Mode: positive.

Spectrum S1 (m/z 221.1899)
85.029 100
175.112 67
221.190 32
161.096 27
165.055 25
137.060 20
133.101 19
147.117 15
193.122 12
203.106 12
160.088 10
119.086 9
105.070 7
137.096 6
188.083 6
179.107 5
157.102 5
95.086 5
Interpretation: C15H25O+; most likely C15H24O as [M+H]+. No structure assigned. Much of the strong signal is not assigned to this ion. It comes off at 616 s.

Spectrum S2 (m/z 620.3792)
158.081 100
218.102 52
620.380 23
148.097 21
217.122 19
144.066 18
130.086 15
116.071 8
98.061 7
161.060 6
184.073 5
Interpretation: Candidate ion formulas, none certain: C34H54NO9+, score 0.80. Assuming C34H54NO9+: assigned ions: 218.102 C9H16NO5+, 217.122 C14H17O2+, 161.060 C10H9O2+, 158.081 C7H12NO3+. It comes off at 616 s.

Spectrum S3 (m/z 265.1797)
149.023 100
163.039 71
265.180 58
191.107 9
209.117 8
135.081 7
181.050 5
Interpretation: The ion is C16H25O3+. Much of the strong signal is not assigned to this ion. It comes off at 616 s.

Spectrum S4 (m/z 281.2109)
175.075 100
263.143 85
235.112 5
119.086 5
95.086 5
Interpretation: Best ion formula, uncertain: C17H29O3+. A better scan would help confirm this. Much of the strong signal is not assigned to this ion. It comes off at 617 s.

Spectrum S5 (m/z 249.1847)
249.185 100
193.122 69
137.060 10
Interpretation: Likely 3',5'-Bis(tert-butyl)-4'-hydroxyacetophenone, CC(=O)c1cc(C(C)(C)C)c(O)c(C(C)(C)C)c1 (C16H24O2, [M+H]+). It comes off at 617 s.
Chance of each structure for C16H24O2 [M+H]+: 3',5'-Bis(tert-butyl)-4'-hydroxyacetophenone, CC(=O)c1cc(C(C)(C)C)c(O)c(C(C)(C)C)c1, p=0.86; 1-(3,5-dibutyl-4-hydroxyphenyl)ethanone, CCCCc1cc(C(C)=O)cc(CCCC)c1O, p=0.04; other, p=0.10
Peak formulas, by exact mass: 249.185 precursor; 193.122 C12H17O2+ loss of C4H8; 137.060 C8H9O2+

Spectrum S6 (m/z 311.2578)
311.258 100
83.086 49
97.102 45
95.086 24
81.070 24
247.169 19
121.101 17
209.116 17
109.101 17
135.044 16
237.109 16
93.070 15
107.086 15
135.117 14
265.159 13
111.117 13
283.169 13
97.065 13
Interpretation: The ion is C19H35O3+. It comes off at 618 s.
Peak formulas, by exact mass: 311.258 precursor; 135.117 C10H15+; 121.101 C9H13+; 111.117 C8H15+; 109.101 C8H13+; 107.086 C8H11+; 97.102 C7H13+; 97.065 C6H9O+; 95.086 C7H11+; 93.070 C7H9+; 83.086 C6H11+; 81.070 C6H9+

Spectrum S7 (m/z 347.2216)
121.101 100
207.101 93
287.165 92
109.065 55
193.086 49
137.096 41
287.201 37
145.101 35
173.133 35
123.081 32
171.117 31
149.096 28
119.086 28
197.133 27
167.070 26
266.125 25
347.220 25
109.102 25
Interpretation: C21H31O4+; most likely C21H30O4 as [M+H]+. No structure assigned. It comes off at 619 s.
Peak formulas, by exact mass: 347.220 precursor; 287.201 C19H27O2+ loss of C2H4O2; 287.165 C18H23O3+ loss of C3H8O; 207.101 C12H15O3+; 197.133 C15H17+; 193.086 C11H13O3+; 173.133 C13H17+; 171.117 C13H15+; 167.070 C9H11O3+; 149.096 C10H13O+; 145.101 C11H13+; 137.096 C9H13O+; 123.081 C8H11O+; 121.101 C9H13+; 119.086 C9H11+; 109.102 C8H13+; 109.065 C7H9O+

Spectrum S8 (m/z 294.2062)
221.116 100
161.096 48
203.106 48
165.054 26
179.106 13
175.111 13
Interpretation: The ion is C17H28NO3+. A better scan would help confirm this. It comes off at 620 s.

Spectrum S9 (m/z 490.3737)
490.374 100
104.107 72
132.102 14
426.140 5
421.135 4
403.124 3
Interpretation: Likely LDGCC 16:0, CCCCCCCCCCCCCCCC(=O)OCC(O)COC(OCC[N+](C)(C)C)C(=O)[O-] or a close isomer (C26H51NO7, [M+H]+). It comes off at 620 s.
Chance of each structure for C26H51NO7 [M+H]+: LDGCC 16:0, CCCCCCCCCCCCCCCC(=O)OCC(O)COC(OCC[N+](C)(C)C)C(=O)[O-], p=0.81; other, p=0.19
Peak formulas, by exact mass: 490.374 precursor; 132.102 C6H14NO2+; 104.107 C5H14NO+

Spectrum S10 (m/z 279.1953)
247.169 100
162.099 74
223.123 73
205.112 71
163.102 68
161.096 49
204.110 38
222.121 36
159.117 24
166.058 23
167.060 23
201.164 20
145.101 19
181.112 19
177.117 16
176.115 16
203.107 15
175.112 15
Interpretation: The ion is C17H27O3+. A better scan would help confirm this. Much of the strong signal is not assigned to this ion. It comes off at 620 s.

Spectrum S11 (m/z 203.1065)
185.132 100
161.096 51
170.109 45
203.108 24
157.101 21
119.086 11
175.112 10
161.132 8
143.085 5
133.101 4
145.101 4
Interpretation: The ion is C13H15O2+. It comes off at 621 s.

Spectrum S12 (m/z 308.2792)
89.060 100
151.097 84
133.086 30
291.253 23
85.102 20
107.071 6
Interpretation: [M+NH4]+ of C16H34O4; a weak lead is 2-[2-(2-decoxyethoxy)ethoxy]ethanol, CCCCCCCCCCOCCOCCOCCO or something close to it. Class: Organooxygen compounds. It comes off at 622 s.
Chance of each structure for C16H34O4 [M+NH4]+: 2-[2-(2-decoxyethoxy)ethoxy]ethanol, CCCCCCCCCCOCCOCCOCCO, p=0.56; 2-[2-[2-(8-methylnonoxy)ethoxy]ethoxy]ethanol, CC(C)CCCCCCCOCCOCCOCCO, p=0.11; other, p=0.33
Peak formulas, by exact mass: 291.253 C16H35O4+ loss of NH3; 151.097 C6H15O4+; 107.071 C4H11O3+; 85.102 C6H13+

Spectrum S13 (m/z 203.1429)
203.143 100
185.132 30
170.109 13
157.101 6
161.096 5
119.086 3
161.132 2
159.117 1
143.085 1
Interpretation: C14H19O+; most likely C14H18O as [M+H]+. No structure assigned. It comes off at 622 s.
Peak formulas, by exact mass: 203.143 precursor; 185.132 C14H17+ loss of H2O; 170.109 C13H14+•; 161.132 C12H17+ loss of C2H2O; 161.096 C11H13O+ loss of C3H6; 159.117 C12H15+ loss of C2H4O; 157.101 C12H13+ loss of C2H6O; 143.085 C11H11+ loss of C3H8O; 119.086 C9H11+ loss of C5H8O

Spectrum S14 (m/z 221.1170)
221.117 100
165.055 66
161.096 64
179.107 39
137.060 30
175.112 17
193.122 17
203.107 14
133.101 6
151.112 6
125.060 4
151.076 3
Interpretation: C13H17O3+; most likely C13H16O3 as [M+H]+. No structure assigned. It comes off at 623 s.
Chance of each structure for C13H16O3 [M+H]+: CC(=O)C=CC12OC1(C)C=CC(=O)C2(C)C, p=0.29; 7-tert-butyl-1-oxaspiro[4.5]deca-6,9-diene-2,8-dione, CC(C)(C)C1=CC2(C=CC1=O)CCC(=O)O2, p=0.05; other, p=0.66
Peak formulas, by exact mass: 221.117 precursor; 203.107 C13H15O2+ loss of H2O; 193.122 C12H17O2+ loss of CO; 179.107 C11H15O2+ loss of C2H2O; 175.112 C12H15O+ loss of CH2O2; 165.055 C9H9O3+ loss of C4H8; 161.096 C11H13O+ loss of C2H4O2; 151.112 C10H15O+ loss of C3H2O2; 151.076 C9H11O2+ loss of C4H6O; 137.060 C8H9O2+ loss of C5H8O; 133.101 C10H13+ loss of C3H4O3; 125.060 C7H9O2+ loss of C6H8O

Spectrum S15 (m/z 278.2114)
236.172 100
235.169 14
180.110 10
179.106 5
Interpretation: Best ion formula, uncertain: C17H28NO2+. A better scan would help confirm this. Much of the strong signal is not assigned to this ion. It comes off at 624 s.

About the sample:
Source given for the study: environmental samples
Instrument: Q Exactive
Preparation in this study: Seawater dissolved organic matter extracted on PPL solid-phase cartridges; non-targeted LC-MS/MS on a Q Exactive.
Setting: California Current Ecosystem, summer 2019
Extract: PPL solid-phase extraction
Material: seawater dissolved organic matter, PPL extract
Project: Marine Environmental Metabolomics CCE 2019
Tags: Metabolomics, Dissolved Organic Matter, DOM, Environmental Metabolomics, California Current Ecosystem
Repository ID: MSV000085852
